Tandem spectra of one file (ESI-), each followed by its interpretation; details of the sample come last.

MsmsSpectrum(Id="F1", PrecMz=389.3066, peak_list={316.8029: 42.2, 329.2845: (100.0, "C23H37O- (loss of C2H4O2)")})
-> Composition C25H41O3-; not identified further. A better scan would help confirm this. Confidence 0.96. Observed at 597 s.
Structure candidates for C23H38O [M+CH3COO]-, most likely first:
  3-heptadec-7-enylphenol, CCCCCCCCCC=CCCCCCCc1cccc(O)c1 16%
  something else 84%

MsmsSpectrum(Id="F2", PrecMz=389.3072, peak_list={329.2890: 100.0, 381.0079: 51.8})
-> Composition C25H41O3-; not identified further. A better scan would help confirm this. Much of the strong signal is not assigned to this ion. Observed at 599 s.

MsmsSpectrum(Id="F3", PrecMz=519.3907, Z="1-", peak_list={473.3839: (100.0, "C27H53O6- (loss of CH2O2)"), 474.3895: 41.0, 475.3860: 12.9})
-> Tentative composition C28H55O8-. Confidence 0.72. Observed at 601 s.

MsmsSpectrum(Id="F4", PrecMz=445.3685, Z="1-", peak_list={112.9851: 7.5, 126.9059: 6.6, 162.0688: (58.1, "C10H10O2-•"), 163.0728: 6.0, 176.0824: 5.2, 177.0927: (100.0, "C11H13O2-"), 178.0980: 7.8, 179.1006: 5.1, 283.2524: 5.2, 283.2621: 6.0, 445.3673: (20.0, "C29H49O3- precursor")})
-> [M-H]- of C29H50O3; a weak lead is Tocopherylquinone, CC1=C(C)C(=O)C(CCC(C)(O)CCCC(C)CCCC(C)CCCC(C)C)=C(C)C1=O or something close to it. Likely class: Prenol lipids. A better scan would help confirm this. Confidence 0.51. Observed at 602 s.
Structure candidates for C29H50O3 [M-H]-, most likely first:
  Tocopherylquinone, CC1=C(C)C(=O)C(CCC(C)(O)CCCC(C)CCCC(C)CCCC(C)C)=C(C)C1=O 51%
  CCCCCCCCCCCCCCCCC(C)(O)CCC1=C(C)C(=O)C(C)=C(C)C1=O 11%
  CC1=C(C)C2(O)OC(C)(CCCC(C)CCCC(C)CCCC(C)C)CCC2=C(C)C1=O 4%
  Cc1c(C)c2c(c(C)c1O)CCC(C)(CCCC(C)CCCC(C)CCCC(C)(C)O)O2 4%
  something else 30%

MsmsSpectrum(Id="F5", PrecMz=519.3900, Z="1-", peak_list={473.3844: (100.0, "C27H53O6- (loss of CH2O2)"), 474.3875: 20.7, 475.3912: 11.0})
-> Tentative composition C28H55O8-. Confidence 0.72. Observed at 603 s.

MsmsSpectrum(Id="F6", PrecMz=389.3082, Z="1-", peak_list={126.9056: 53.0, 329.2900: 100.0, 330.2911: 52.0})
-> Composition C25H41O3-; not identified further. A better scan would help confirm this. Much of the strong signal is not assigned to this ion. Observed at 603 s.

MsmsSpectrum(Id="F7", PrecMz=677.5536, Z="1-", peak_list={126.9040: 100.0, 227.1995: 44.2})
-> Reads as inorganic or metal-containing ion. A better scan would help confirm this. Confidence 0.78. Observed at 608 s.

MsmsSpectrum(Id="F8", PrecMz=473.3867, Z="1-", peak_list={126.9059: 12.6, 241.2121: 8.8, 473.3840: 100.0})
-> Tentative composition C27H53O6-. Another ion of the same compound would help confirm this. Observed at 609 s.

MsmsSpectrum(Id="F9", PrecMz=519.3911, Z="1-", peak_list={473.3840: (100.0, "C27H53O6- (loss of CH2O2)"), 474.3877: 31.6, 475.3922: 7.4})
-> Tentative composition C28H55O8-. Confidence 0.72. Observed at 610 s.

MsmsSpectrum(Id="F10", PrecMz=473.3838, Z="1-", peak_list={399.8732: 5.9, 457.3533: (6.5, "C26H49O6- (loss of CH4)"), 473.3845: (100.0, "C27H53O6- precursor")})
-> Tentative composition C27H53O6-. Another ion of the same compound would help confirm this. Confidence 0.61. Observed at 610 s.

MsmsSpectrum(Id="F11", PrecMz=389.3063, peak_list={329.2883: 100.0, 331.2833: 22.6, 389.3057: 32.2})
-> Composition C25H41O3-; not identified further. A better scan would help confirm this. Observed at 614 s.

MsmsSpectrum(Id="F12", PrecMz=389.3050, peak_list={329.2842: (49.2, "C23H37O- (loss of C2H4O2)"), 330.2870: 20.4, 389.3054: (100.0, "C25H41O3- precursor")})
-> Composition C25H41O3-; not identified further. Confidence 0.98. Observed at 616 s.
Structure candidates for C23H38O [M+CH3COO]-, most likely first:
  3-heptadec-7-enylphenol, CCCCCCCCCC=CCCCCCCc1cccc(O)c1 18%
  something else 82%

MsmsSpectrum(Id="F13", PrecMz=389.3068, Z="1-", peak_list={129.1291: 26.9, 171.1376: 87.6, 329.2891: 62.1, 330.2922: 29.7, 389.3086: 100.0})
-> Composition C25H41O3-; not identified further. A better scan would help confirm this. Observed at 618 s.

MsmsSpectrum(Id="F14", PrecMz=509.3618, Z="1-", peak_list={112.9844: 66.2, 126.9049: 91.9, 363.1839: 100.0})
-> Tentative composition C27H54ClO6-. Another ion of the same compound would help confirm this. Much of the strong signal is not assigned to this ion. Observed at 620 s.

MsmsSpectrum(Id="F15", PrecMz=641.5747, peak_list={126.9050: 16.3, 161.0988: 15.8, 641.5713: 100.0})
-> Composition C39H77O6-; not identified further. A better scan would help confirm this. Observed at 620 s.

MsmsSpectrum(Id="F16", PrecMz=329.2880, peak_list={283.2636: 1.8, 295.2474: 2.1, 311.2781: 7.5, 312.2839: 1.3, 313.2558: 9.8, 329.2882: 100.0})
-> Tentative composition C20H41OS-. A better scan would help confirm this. Observed at 621 s.

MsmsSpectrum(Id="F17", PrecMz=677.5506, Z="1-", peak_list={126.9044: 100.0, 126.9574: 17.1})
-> Reads as inorganic or metal-containing ion. A better scan would help confirm this. Confidence 0.78. Observed at 622 s.

MsmsSpectrum(Id="F18", PrecMz=519.3932, Z="1-", peak_list={473.3845: (100.0, "C27H53O6- (loss of CH2O2)"), 474.3854: 33.2, 475.3864: 19.8})
-> Composition C28H55O8-; not identified further. A better scan would help confirm this. Confidence 0.96. Observed at 624 s.

MsmsSpectrum(Id="F19", PrecMz=655.4215, Z="1-", peak_list={118.9915: 5.1, 277.1783: 6.6, 347.2228: (8.9, "C21H31O4-"), 395.2444: (6.5, "C22H35O6-"), 433.0068: 4.5, 437.2563: (17.7, "C24H37O7-"), 438.2601: 7.9, 655.4219: (100.0, "C39H59O8- precursor")})
-> Tentatively CC(C)(C)c1cc(CCC(=O)OCC(CO)(CO)COC(=O)CCc2cc(C(C)(C)C)c(O)c(C(C)(C)C)c2)cc(C(C)(C)C)c1O (C39H60O8, [M-H]-). A better scan would help confirm this. Confidence 0.59. Observed at 625 s.
Structure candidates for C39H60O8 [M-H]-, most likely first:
  CC(C)(C)c1cc(CCC(=O)OCC(CO)(CO)COC(=O)CCc2cc(C(C)(C)C)c(O)c(C(C)(C)C)c2)cc(C(C)(C)C)c1O 59%
  something else 41%

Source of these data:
Species: Asparagopsis taxiformis
Acquired on: Bruker timsTOF
Sample: sampling year: 2021; time: Fall; material: gametophyte thalli; site: Shikmona; chromatography: Reversed phase; Phenomenex Kinetex C18 (50 x 2.1mm,1.7um)
Dataset: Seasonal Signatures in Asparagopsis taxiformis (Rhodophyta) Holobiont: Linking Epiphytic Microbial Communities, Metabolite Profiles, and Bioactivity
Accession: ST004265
